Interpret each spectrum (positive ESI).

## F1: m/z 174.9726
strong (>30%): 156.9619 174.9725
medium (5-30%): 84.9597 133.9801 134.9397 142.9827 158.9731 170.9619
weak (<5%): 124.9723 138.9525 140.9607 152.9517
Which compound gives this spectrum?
Reads as inorganic or metal-containing ion. Estimated probability 0.80. RT 1.5 min.

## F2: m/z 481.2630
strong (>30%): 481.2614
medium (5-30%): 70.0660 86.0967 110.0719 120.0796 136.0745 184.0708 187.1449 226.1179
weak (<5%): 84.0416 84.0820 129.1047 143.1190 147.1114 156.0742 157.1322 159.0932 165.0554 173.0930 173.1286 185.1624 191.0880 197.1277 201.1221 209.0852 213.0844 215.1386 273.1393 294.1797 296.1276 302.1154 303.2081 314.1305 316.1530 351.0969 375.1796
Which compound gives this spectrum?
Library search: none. No confident formula. Fragments with one fitting formula: 147.1114 C6H15N2O2+, 120.0796 C8H10N+, 86.0967 C5H12N+. Commonly read as 120.0796 (phenylalanine immonium), though other structures fit. RT 3.9 min.

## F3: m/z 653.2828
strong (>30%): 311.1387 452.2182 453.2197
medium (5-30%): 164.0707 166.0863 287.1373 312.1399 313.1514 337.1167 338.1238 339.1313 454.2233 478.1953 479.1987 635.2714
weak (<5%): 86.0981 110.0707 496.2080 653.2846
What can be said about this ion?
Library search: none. Ranked ion formulas (unconfirmed): C36H42N2NaO8+ (97% of fragment height). Fragments with one fitting formula: 166.0863 C9H12NO2+. RT 3.9 min.

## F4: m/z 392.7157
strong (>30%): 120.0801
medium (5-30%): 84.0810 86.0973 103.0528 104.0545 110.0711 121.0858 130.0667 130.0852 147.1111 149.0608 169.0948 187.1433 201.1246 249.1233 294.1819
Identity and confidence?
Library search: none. No confident formula. Fragments with one fitting formula: 120.0801 C8H10N+, 84.0810 C5H10N+. Commonly read as 120.0801 (phenylalanine immonium), though other structures fit. RT 4.1 min.

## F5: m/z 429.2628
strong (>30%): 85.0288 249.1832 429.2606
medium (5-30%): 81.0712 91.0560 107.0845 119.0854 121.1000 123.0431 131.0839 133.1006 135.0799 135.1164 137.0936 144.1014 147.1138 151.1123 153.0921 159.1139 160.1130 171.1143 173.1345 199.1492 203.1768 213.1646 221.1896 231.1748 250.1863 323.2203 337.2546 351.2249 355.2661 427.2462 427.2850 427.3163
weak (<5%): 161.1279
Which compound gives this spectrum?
Ion formula probably C24H38NaO5+. This scan alone may not settle the call. Estimated probability 0.72. RT 5.5 min.

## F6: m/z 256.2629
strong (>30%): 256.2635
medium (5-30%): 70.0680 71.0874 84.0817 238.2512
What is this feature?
Ion formula probably C16H34NO+. This scan alone may not settle the call. RT 9.1 min.

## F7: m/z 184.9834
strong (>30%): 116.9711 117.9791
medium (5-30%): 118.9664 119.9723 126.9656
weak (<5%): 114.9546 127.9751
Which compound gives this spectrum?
Reads as inorganic or metal-containing ion. Estimated probability 0.80. RT 11.8 min.

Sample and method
Sample origin: Mus musculus
Mass spectrometer: maXis
Preparation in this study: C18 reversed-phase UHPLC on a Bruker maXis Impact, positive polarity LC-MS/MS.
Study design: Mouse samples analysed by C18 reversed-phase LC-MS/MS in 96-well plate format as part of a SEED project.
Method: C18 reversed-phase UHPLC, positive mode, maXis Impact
Data set: SEED - select analysis files
Repository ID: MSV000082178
